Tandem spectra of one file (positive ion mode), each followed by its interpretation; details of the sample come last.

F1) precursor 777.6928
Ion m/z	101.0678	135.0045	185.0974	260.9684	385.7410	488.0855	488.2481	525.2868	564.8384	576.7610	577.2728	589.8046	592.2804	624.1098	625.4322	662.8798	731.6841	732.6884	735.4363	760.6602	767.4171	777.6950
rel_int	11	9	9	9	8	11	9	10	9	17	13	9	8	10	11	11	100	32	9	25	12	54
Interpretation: Precursor loses CH2O2 to 731.6841. The ion is C47H94NaO6+. This scan alone may not settle the call. Elutes at 3.4 min.

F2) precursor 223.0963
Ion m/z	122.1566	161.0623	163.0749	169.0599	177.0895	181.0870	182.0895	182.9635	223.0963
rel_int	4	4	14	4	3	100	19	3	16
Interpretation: Precursor loses C2H2O to 181.0870, C2H4O2 to 163.0749. Main product ions: 181.0870 C10H13O3+, 163.0749 C10H11O2+. The ion is C12H15O4+. Estimated probability 1.00. Elutes at 3.4 min.
Chance of each structure: CMPF, CCCc1oc(CCC(=O)O)c(C(=O)O)c1C as [M+H-H2O]+, p=0.30; CC(=O)OC1=C(C)C(=O)C=C(C(C)C)C1=O as [M+H]+, p=0.10; something else, p=0.60

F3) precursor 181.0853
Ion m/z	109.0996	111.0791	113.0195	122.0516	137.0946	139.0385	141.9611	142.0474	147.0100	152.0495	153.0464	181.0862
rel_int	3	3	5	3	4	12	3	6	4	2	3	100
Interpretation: Precursor loses C3H6 to 139.0385, CO2 to 137.0946. The ion is C10H13O3+. This scan alone may not settle the call. Elutes at 3.4 min.

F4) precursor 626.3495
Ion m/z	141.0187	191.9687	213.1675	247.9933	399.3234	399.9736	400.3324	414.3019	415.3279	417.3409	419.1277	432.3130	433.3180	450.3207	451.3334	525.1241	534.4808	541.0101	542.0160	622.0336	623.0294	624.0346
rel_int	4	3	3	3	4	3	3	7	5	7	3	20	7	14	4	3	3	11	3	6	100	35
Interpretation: Precursor loses C6H8O6 to 450.3207. Best ion formula, uncertain: C32H52NO11+. This scan alone may not settle the call. Some main peaks are unassigned, so the spectrum may be mixed. Elutes at 3.5 min.

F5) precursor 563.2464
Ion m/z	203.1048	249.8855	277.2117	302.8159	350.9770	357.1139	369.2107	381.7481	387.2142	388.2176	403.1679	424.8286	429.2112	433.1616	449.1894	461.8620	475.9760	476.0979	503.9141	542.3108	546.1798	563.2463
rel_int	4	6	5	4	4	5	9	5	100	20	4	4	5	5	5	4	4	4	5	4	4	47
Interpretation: Precursor loses C6H8O6 to 387.2142. Fragment formulas: 369.2107 C16H33O9+, 277.2117 C16H30NaO2+. Best ion formula, uncertain: C27H40NaO11+. Estimated probability 0.82. Elutes at 3.5 min.

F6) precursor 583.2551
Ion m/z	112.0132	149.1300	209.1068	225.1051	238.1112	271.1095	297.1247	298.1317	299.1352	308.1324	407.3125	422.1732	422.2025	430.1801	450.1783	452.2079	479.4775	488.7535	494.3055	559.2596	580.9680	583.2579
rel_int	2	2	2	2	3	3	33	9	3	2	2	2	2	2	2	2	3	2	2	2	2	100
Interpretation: Assigned ions: 450.1783 C28H24N3O3+, 422.2025 C24H28N3O4+, 209.1068 C14H13N2+. Likely formula C33H34N4O6 ([M+H]+, ion C33H35N4O6+). Estimated probability 0.82. Elutes at 3.7 min.
Chance of each structure for C33H34N4O6 [M+H]+: C=CC1=C(C)C(=O)NC1=Cc1[nH]c(Cc2[nH]c3c(c2CCC(=O)O)C(C)C2=C(C=C)C(=O)NC2=C3)c(CCC(=O)O)c1C, p=0.12; something else, p=0.88

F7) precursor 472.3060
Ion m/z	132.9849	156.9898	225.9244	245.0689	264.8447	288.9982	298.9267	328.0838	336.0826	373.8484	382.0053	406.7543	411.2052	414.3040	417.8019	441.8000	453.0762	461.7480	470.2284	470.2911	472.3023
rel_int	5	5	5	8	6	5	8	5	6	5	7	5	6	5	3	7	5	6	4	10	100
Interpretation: The ion is C26H43NNaO5+. This ion alone may not settle the call. Elutes at 3.8 min.

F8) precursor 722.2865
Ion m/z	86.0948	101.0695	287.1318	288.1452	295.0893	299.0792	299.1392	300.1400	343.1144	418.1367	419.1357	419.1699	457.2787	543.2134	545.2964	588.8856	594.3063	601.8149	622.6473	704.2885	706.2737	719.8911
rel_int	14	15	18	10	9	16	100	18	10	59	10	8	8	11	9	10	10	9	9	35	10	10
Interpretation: Small ions: 101.0695 C4H9N2O+, 86.0948 C5H12N+. Elutes at 3.8 min.

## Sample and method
Sample origin: Homo sapiens
Acquired on: maXis
Preparation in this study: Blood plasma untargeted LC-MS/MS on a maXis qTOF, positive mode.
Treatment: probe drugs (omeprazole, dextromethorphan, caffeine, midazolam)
Method: LC-MS/MS positive mode maXis
Time: 000 min after dosing
Material: blood plasma
Clinical group: before antibiotics
Title: INN - Drug Metabolism Blood
